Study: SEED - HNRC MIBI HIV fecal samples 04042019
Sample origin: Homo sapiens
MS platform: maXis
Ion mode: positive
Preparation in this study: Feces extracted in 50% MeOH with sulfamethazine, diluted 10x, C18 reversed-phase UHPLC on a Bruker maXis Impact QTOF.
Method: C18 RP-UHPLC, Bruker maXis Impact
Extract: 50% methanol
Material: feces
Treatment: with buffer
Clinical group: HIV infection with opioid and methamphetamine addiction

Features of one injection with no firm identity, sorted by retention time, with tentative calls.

{"id": "F1", "rt_seconds": 386, "precursor_mz": 606.4288, "x": [89.0609, 91.0579, 102.0677, 121.0669, 131.0753, 133.0882, 142.9407, 147.0797, 165.0952, 166.0985, 175.1042, 177.1136, 191.1073, 219.1763, 220.1816, 221.1421, 263.2037, 264.2093, 307.2310, 545.3741, 589.4034, 606.4246], "y": [39, 9, 10, 13, 10, 81, 23, 17, 24, 8, 8, 36, 10, 75, 10, 9, 100, 29, 10, 8, 25, 17], "annotation": ["C4H9O2+", "", "", "", "", "", "", "C10H11O+", "", "", "", "C8H17O4+", "C12H15O2+", "C15H23O+", "", "", "C17H27O2+", "", "", "C29H53O9+", "", "C31H60NO10+ (precursor)"]}
Result: The ion is C31H60NO10+. This scan alone may not settle the call.

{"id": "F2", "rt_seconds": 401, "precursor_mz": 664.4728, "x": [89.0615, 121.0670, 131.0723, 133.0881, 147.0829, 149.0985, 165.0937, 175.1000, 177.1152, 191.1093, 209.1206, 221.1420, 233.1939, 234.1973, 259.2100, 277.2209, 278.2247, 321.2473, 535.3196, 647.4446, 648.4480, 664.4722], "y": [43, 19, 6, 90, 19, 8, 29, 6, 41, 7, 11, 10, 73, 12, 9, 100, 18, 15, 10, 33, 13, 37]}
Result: Losses from the precursor: NH3 to 647.4446. Fragments with one fitting formula: 89.0615 C4H9O2+. Commonly read as 89.0615 (polyethylene glycol unit), though other structures fit. No formula scored well. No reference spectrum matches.

{"id": "F3", "rt_seconds": 410, "precursor_mz": 359.2994, "x": [81.0714, 93.0714, 95.0874, 105.0721, 107.0875, 109.1028, 119.0874, 121.1027, 123.1194, 133.1033, 135.1186, 147.1192, 149.1345, 159.1187, 161.1352, 163.1503, 175.1501, 187.1513, 189.1662, 195.1401, 249.1880, 359.2993], "y": [30, 29, 46, 18, 60, 52, 21, 71, 19, 32, 100, 26, 85, 22, 32, 43, 21, 23, 22, 26, 24, 53], "annotation": ["C6H9+", "C7H9+", "C7H11+", "", "", "C8H13+", "C9H11+", "C9H13+", "", "", "C10H15+", "", "C11H17+", "C12H15+", "", "C12H19+", "C13H19+", "", "C14H21+", "C12H19O2+", "C16H25O2+", "C24H39O2+ (precursor)"]}
Result: [M+H-H2O]+ of C24H40O3; best candidate, uncertain: Lithocholic acid, CC(CCC(=O)O)C1CCC2C3CCC4CC(O)CCC4(C)C3CCC12C.
Ranked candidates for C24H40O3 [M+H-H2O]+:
- Lithocholic acid, CC(CCC(=O)O)C1CCC2C3CCC4CC(O)CCC4(C)C3CCC12C 0.60
- CC(CCC(=O)O)C1CCC2C3CCC4CCCC(O)C4(C)C3CCC12C 0.04
- 7alpha-Hydroxy-5beta-cholan-24-oic Acid, CC(CCC(=O)O)C1CCC2C3C(O)CC4CCCCC4(C)C3CCC12C 0.03
- something else 0.33

{"id": "F4", "rt_seconds": 414, "precursor_mz": 678.4872, "x": [87.0459, 89.0616, 121.0671, 131.0709, 133.0873, 147.0837, 165.0918, 175.0966, 177.1144, 191.1043, 209.1185, 247.2077, 248.2127, 273.2220, 291.2374, 292.2381, 317.2506, 335.2611, 535.3145, 661.4569, 675.3751, 678.4865], "y": [11, 61, 25, 13, 95, 19, 44, 14, 45, 11, 23, 100, 20, 15, 94, 29, 11, 17, 14, 45, 11, 47], "annotation": ["C4H7O2+", "", "", "C6H11O3+", "C6H13O3+", "", "C10H13O2+", "C8H15O4+", "C8H17O4+", "", "C12H17O3+", "C17H27O+", "", "C19H29O+", "", "", "C21H33O2+", "C21H35O3+", "C26H47O11+", "C35H65O11+", "", "C35H68NO11+ (precursor)"]}
Result: [M+NH4]+ of C35H64O11; a weak lead is CCCCCCCCCc1ccc(OCCOCCOCCOCCOCCOCCOCCOCCOCCOCCO)cc1 or something close to it. This scan alone may not settle the call.
Ranked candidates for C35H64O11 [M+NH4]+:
- CCCCCCCCCc1ccc(OCCOCCOCCOCCOCCOCCOCCOCCOCCOCCO)cc1 0.27
- CC(C)CC(C)CC(C)c1ccc(OCCOCCOCCOCCOCCOCCOCCOCCOCCOCCO)cc1 0.05
- CCC(C)CCC(CC)c1ccc(OCCOCCOCCOCCOCCOCCOCCOCCOCCOCCO)cc1 0.05
- CCCCCCC(C)(C)c1ccc(OCCOCCOCCOCCOCCOCCOCCOCCOCCOCCO)cc1 0.03
- something else 0.60

{"id": "F5", "rt_seconds": 417, "precursor_mz": 678.4869, "x": [85.1025, 89.0614, 121.0660, 133.0880, 147.0826, 165.0932, 175.0983, 177.1144, 209.1199, 221.1430, 247.2082, 248.2109, 265.1659, 273.2238, 291.2359, 292.2379, 335.2624, 661.4574, 662.4603, 675.3760, 676.3800, 678.4862], "y": [14, 40, 14, 100, 11, 20, 11, 54, 15, 10, 60, 18, 9, 15, 90, 21, 11, 32, 8, 23, 12, 30], "annotation": ["C6H13+", "C4H9O2+", "C8H9O+", "C6H13O3+", "", "C10H13O2+", "C8H15O4+", "C8H17O4+", "C12H17O3+", "", "C17H27O+", "", "C12H25O6+", "C19H29O+", "", "", "", "C35H65O11+", "", "", "", "C35H68NO11+ (precursor)"]}
Result: [M+NH4]+ of C35H64O11; a weak lead is CCCCCCCCCc1ccc(OCCOCCOCCOCCOCCOCCOCCOCCOCCOCCO)cc1 or something close to it.
Ranked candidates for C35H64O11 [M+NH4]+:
- CCCCCCCCCc1ccc(OCCOCCOCCOCCOCCOCCOCCOCCOCCOCCO)cc1 0.27
- CCCCCCC(C)(C)c1ccc(OCCOCCOCCOCCOCCOCCOCCOCCOCCOCCO)cc1 0.16
- CC(C)CC(C)CC(C)c1ccc(OCCOCCOCCOCCOCCOCCOCCOCCOCCOCCO)cc1 0.04
- something else 0.53

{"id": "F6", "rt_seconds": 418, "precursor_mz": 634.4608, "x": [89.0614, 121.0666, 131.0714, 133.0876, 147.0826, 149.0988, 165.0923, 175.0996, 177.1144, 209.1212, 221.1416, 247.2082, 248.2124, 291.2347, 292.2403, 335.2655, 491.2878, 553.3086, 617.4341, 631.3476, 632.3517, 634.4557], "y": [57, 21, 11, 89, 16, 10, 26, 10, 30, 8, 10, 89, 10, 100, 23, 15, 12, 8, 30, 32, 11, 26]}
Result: Losses from the precursor: NH3 to 617.4341. Fragments with one fitting formula: 89.0614 C4H9O2+. Commonly read as 89.0614 (polyethylene glycol unit), though other structures fit. No formula scored well. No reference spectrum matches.

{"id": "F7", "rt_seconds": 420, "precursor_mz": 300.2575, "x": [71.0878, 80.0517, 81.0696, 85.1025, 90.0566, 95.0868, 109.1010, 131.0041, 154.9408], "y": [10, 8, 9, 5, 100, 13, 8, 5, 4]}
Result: Fragments with one fitting formula: 95.0868 C7H11+, 90.0566 C3H8NO2+, 85.1025 C6H13+. No formula scored well. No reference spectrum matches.

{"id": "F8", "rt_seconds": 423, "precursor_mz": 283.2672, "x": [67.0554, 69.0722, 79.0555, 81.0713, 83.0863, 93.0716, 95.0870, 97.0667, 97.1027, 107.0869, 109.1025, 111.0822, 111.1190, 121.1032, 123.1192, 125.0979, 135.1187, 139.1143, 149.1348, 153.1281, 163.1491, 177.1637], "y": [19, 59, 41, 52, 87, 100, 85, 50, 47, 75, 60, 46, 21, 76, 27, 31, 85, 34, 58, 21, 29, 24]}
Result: Fragments with one fitting formula: 125.0979 C8H13O+, 111.0822 C7H11O+, 97.1027 C7H13+, 83.0863 C6H11+, 81.0713 C6H9+, 79.0555 C6H7+, 67.0554 C5H7+. No formula scored well. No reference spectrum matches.

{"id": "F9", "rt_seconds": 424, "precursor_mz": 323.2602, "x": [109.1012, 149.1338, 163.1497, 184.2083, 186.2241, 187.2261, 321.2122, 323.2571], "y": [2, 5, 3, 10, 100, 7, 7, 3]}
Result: The ion is C20H35O3+. This scan alone may not settle the call. Much of the strong signal is not assigned to this ion.

{"id": "F10", "rt_seconds": 429, "precursor_mz": 419.2815, "x": [95.0861, 121.1037, 137.0616, 138.0682, 163.0761, 167.0751, 177.0918, 191.1108, 203.1062, 207.1077, 208.1054, 417.2511, 419.2816], "y": [5, 4, 62, 6, 5, 4, 6, 5, 5, 4, 4, 5, 100], "annotation": ["C7H11+", "", "C8H9O2+", "", "C10H11O2+", "", "C11H13O2+", "", "", "", "", "", "C23H40NaO5+ (precursor)"]}
Result: Ion formula probably C23H40NaO5+. This scan alone may not settle the call.

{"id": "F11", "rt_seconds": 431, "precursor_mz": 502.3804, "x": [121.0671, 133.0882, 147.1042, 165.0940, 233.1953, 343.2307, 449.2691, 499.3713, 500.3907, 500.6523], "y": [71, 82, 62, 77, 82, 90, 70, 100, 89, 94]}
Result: Ion formula probably C27H52NO7+. This scan alone may not settle the call.

{"id": "F12", "rt_seconds": 433, "precursor_mz": 299.2622, "x": [67.0557, 69.0710, 71.0868, 79.0559, 81.0709, 83.0877, 91.0560, 95.0870, 97.1026, 105.0703, 107.0873, 109.1031, 111.0809, 121.1013, 123.1183, 133.1036, 135.1190, 141.1292, 147.1194, 161.1349, 169.1608, 253.2547], "y": [19, 20, 39, 31, 96, 15, 13, 86, 26, 18, 26, 67, 14, 16, 73, 15, 13, 100, 26, 15, 14, 16], "annotation": ["C5H7+", "C5H9+", "C5H11+", "C6H7+", "C6H9+", "", "C7H7+", "C7H11+", "C7H13+", "C8H9+", "C8H11+", "C8H13+", "C7H11O+", "C9H13+", "C9H15+", "", "", "C9H17O+", "", "", "C11H21O+", "C17H33O+"]}
Result: [M+H]+ of C18H34O3; best candidate, uncertain: 10-Oxooctadecanoic acid, CCCCCCCCC(=O)CCCCCCCCC(=O)O. Likely class: Fatty Acyls.
Ranked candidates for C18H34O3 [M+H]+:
- 10-Oxooctadecanoic acid, CCCCCCCCC(=O)CCCCCCCCC(=O)O 0.65
- something else 0.35

{"id": "F13", "rt_seconds": 453, "precursor_mz": 457.3735, "x": [95.0864, 107.0872, 109.1025, 119.0870, 121.1036, 133.1034, 135.1179, 147.1190, 149.1341, 153.0945, 161.1354, 163.1496, 189.1666, 190.1685, 191.1816, 192.1847, 203.1816, 204.1857, 205.1983, 217.1966, 221.1920, 249.1873], "y": [7, 6, 11, 8, 12, 13, 15, 12, 7, 8, 12, 19, 33, 7, 100, 13, 82, 11, 16, 7, 7, 12], "annotation": ["C7H11+", "C8H11+", "C8H13+", "C9H11+", "", "", "C10H15+", "C11H15+", "C11H17+", "", "", "C12H19+", "", "", "C14H23+", "", "C15H23+", "", "", "C16H25+", "C15H25O+", "C16H25O2+"]}
Result: [M+H]+ of C30H48O3; a weak lead is Oleanolic acid, CC1(C)CCC2(C(=O)O)CCC3(C)C(=CCC4C5(C)CCC(O)C(C)(C)C5CCC43C)C2C1 or something close to it. Likely class: Prenol lipids.
Ranked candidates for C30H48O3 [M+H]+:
- Oleanolic acid, CC1(C)CCC2(C(=O)O)CCC3(C)C(=CCC4C5(C)CCC(O)C(C)(C)C5CCC43C)C2C1 0.21
- Ursolic acid, CC1CCC2(C(=O)O)CCC3(C)C(=CCC4C5(C)CCC(O)C(C)(C)C5CCC43C)C2C1C 0.12
- Katonic acid, CC1(C(=O)O)CCC2(C)CCC3(C)C(=CCC4C5(C)CCC(O)C(C)(C)C5CCC43C)C2C1 0.07
- Ursolic acid (Malol), CC1CC(C(=O)O)C2CCC3(C)C(=CCC4C5(C)CCC(O)C(C)(C)C5CCC43C)C2C1C 0.05
- Oleanolic Acid (Caryophyllin), CC1(C)CC(C(=O)O)C2CCC3(C)C(=CCC4C5(C)CCC(O)C(C)(C)C5CCC43C)C2C1 0.05
- something else 0.50

{"id": "F14", "rt_seconds": 473, "precursor_mz": 510.3776, "x": [95.0865, 107.0870, 109.1016, 121.1031, 123.1186, 133.1025, 135.1184, 142.0279, 147.1186, 149.1338, 161.1346, 175.1512, 189.1638, 203.1848, 215.1824, 217.1995, 229.1982, 233.2279, 243.2147, 273.2581, 369.3550, 370.3585], "y": [11, 7, 10, 9, 7, 8, 19, 95, 36, 11, 27, 16, 9, 6, 12, 11, 7, 7, 10, 8, 100, 36], "annotation": ["C7H11+", "C8H11+", "C8H13+", "C9H13+", "C9H15+", "C10H13+", "C10H15+", "C2H9NO4P+", "C11H15+", "C11H17+", "C12H17+", "", "C14H21+", "", "C16H23+", "", "C17H25+", "C17H29+", "", "C20H33+", "C27H45+", ""]}
Result: [M+H]+ of C29H52NO4P; best candidate, uncertain: CC(C)CCCC(C)C1CCC2C3CC=C4CC(OP(=O)(O)OCCN)CCC4(C)C3CCC12C. Likely class: Steroids and steroid derivatives.
Ranked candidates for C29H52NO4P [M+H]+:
- CC(C)CCCC(C)C1CCC2C3CC=C4CC(OP(=O)(O)OCCN)CCC4(C)C3CCC12C 0.57
- CC(C)CCCC(C)C1CCC2C3CC=C4CC(NCCOP(=O)(O)O)CCC4(C)C3CCC12C (in silico) 0.04
- something else 0.39

{"id": "F15", "rt_seconds": 476, "precursor_mz": 510.3765, "x": [95.0872, 107.0866, 109.1025, 121.1026, 123.1177, 133.1031, 135.1188, 142.0283, 147.1187, 149.1346, 161.1341, 162.1384, 163.1500, 175.1502, 201.1660, 203.1816, 215.1828, 243.2134, 259.2447, 287.2756, 369.3558, 370.3594], "y": [15, 10, 23, 8, 11, 11, 25, 100, 51, 18, 46, 8, 9, 23, 8, 9, 14, 11, 10, 7, 95, 27], "annotation": ["C7H11+", "C8H11+", "C8H13+", "C9H13+", "C9H15+", "C10H13+", "C10H15+", "", "C11H15+", "C11H17+", "C12H17+", "", "C12H19+", "C13H19+", "C15H21+", "C15H23+", "", "C18H27+", "C19H31+", "C21H35+", "C27H45+", ""]}
Result: [M+H]+ of C29H52NO4P; probably CC(C)CCCC(C)C1CCC2C3CC=C4CC(OP(=O)(O)OCCN)CCC4(C)C3CCC12C or a near isomer. Likely class: Steroids and steroid derivatives.
Ranked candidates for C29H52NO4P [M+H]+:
- CC(C)CCCC(C)C1CCC2C3CC=C4CC(OP(=O)(O)OCCN)CCC4(C)C3CCC12C 0.33
- something else 0.67

{"id": "F16", "rt_seconds": 486, "precursor_mz": 512.3926, "x": [95.0879, 109.1024, 119.0859, 121.1050, 123.1155, 133.1013, 135.1207, 142.0280, 143.0306, 145.1016, 147.1188, 149.1327, 161.1334, 175.1497, 189.1654, 203.1830, 215.1795, 229.1941, 233.2262, 369.3560, 370.3635, 371.3672], "y": [5, 6, 3, 3, 4, 3, 5, 100, 5, 4, 14, 5, 14, 6, 3, 3, 5, 3, 5, 30, 8, 4], "annotation": ["", "C8H13+", "", "", "", "", "", "", "", "C11H13+", "C11H15+", "C11H17+", "C12H17+", "C13H19+", "", "", "C16H23+", "", "C17H29+", "C27H45+", "", "C27H47+"]}
Result: Likely formula C29H54NO4P ([M+H]+, ion C29H55NO4P+). Likely class: Steroids and steroid derivatives.
Ranked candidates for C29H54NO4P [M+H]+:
- CC(C)CCCC(C)C1CCC2C3CCC4CC(OP(=O)(O)OCCN)CCC4(C)C3CCC12C (in silico) 0.16
- something else 0.84

{"id": "F17", "rt_seconds": 489, "precursor_mz": 512.3904, "x": [83.0850, 95.0870, 109.1049, 111.1179, 119.0870, 123.1191, 135.1174, 142.0278, 143.0305, 147.1195, 149.1342, 150.1310, 151.1515, 161.1351, 163.1462, 175.1513, 189.1664, 207.2095, 215.1835, 273.2602, 287.2798, 369.3558], "y": [3, 11, 6, 4, 4, 5, 4, 100, 6, 18, 10, 3, 4, 14, 3, 5, 3, 3, 7, 4, 4, 22], "annotation": ["", "C7H11+", "", "", "C9H11+", "", "", "C2H9NO4P+", "", "", "C11H17+", "", "", "", "", "", "", "", "", "", "", "C27H45+"]}
Result: Likely formula C29H54NO4P ([M+H]+, ion C29H55NO4P+). This scan alone may not settle the call.
Ranked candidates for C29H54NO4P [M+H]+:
- CC(C)CCCC(C)C1CCC2C3CCC4CC(OP(=O)(O)OCCN)CCC4(C)C3CCC12C (in silico) 0.13
- something else 0.87

{"id": "F18", "rt_seconds": 535, "precursor_mz": 665.5269, "x": [89.0584, 184.8928, 233.1846, 252.2727, 270.2844, 294.2876, 308.2953, 312.2940, 507.5088, 522.4955, 523.4904, 524.5063, 525.5128, 526.5129, 652.5696, 662.5884, 663.4294, 663.4696, 663.5942], "y": [4, 5, 4, 6, 4, 7, 4, 15, 4, 44, 12, 100, 46, 9, 13, 5, 4, 3, 7], "annotation": ["", "", "", "", "", "", "C20H38NO+", "C19H38NO2+", "", "", "", "C33H66NO3+", "", "", "", "", "", "", ""]}
Result: A weak lead: PE-Cer 33:0;O3, C35H73N2O7P, [M+H]+.

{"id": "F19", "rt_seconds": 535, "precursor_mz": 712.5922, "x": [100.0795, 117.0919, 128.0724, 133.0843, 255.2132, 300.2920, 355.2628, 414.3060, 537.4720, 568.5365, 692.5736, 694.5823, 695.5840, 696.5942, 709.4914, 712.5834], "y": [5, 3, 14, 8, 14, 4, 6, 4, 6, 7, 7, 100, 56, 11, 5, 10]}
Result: Losses from the precursor: H2O to 694.5823. Formula candidates: C45H78NO5+ 0.85. The first would be C45H77NO5 as [M+H]+. Assuming C45H78NO5+: assigned ions: 694.5823 C45H76NO4+, 568.5365 C35H70NO4+, 537.4720 C37H61O2+, 355.2628 C24H35O2+, 255.2132 C19H27+, 128.0724 C6H10NO2+. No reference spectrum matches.

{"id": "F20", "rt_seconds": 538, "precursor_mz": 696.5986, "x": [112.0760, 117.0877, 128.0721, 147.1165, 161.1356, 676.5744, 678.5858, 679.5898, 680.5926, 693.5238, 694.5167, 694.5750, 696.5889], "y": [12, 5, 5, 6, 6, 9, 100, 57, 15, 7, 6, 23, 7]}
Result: Likely inorganic or metal-containing ion.

{"id": "F21", "rt_seconds": 551, "precursor_mz": 714.5587, "x": [121.1023, 142.9406, 164.9192, 250.2554, 251.2537, 255.2152, 262.2558, 263.2573, 264.2670, 272.2624, 280.2678, 504.4864, 516.4787, 517.4866, 518.5023, 534.4887, 535.4977, 694.5807, 695.5905, 696.5418, 696.5944, 697.5981], "y": [4, 4, 8, 9, 4, 4, 100, 20, 4, 6, 16, 5, 26, 9, 6, 16, 5, 13, 7, 7, 7, 4], "annotation": ["", "", "", "C17H32N+", "", "", "C18H32N+", "", "", "", "", "", "C34H62NO2+", "C31H65O5+", "", "C34H64NO3+", "", "", "", "C40H74NO8+", "", ""]}
Result: A weak lead: HexCer 34:2;O3, C40H75NO9, [M+H]+. This scan alone may not settle the call.

{"id": "F22", "rt_seconds": 558, "precursor_mz": 677.5290, "x": [95.0852, 142.9391, 163.1483, 252.2699, 267.2355, 284.2932, 308.2958, 312.2883, 326.3087, 357.2792, 358.2824, 369.3604, 427.3228, 518.4933, 519.4932, 520.5146, 536.4413, 536.5065, 537.5096, 538.5219, 539.5244, 540.5297], "y": [2, 7, 3, 3, 3, 2, 3, 7, 5, 12, 8, 2, 4, 3, 2, 7, 3, 100, 42, 91, 23, 5], "annotation": ["", "", "", "", "", "", "", "C19H38NO2+", "C20H40NO2+", "", "", "", "", "", "", "C34H66NO2+", "", "C34H66NO3+", "", "C34H68NO3+", "", ""]}
Result: A weak lead: PE-Cer 34:1;O3, C36H73N2O7P, [M+H]+.
